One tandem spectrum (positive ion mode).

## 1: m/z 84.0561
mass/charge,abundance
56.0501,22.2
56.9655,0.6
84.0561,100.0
Likely formula C3H5N3 ([M+H]+, ion C3H6N3+). Retention time: 254 s.

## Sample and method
Source: Arabidopsis thaliana
MS platform: Q Exactive
Setting: ambient light
Genotype: sulfotransferase 2a mutant
Method: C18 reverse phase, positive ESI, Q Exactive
Material: leaves
Treatment: wounding
Extract: methanol-water (1:1)
Time: 1 h after wounding
Title: Athaliana WT mutant 0-6h positive mode
MassIVE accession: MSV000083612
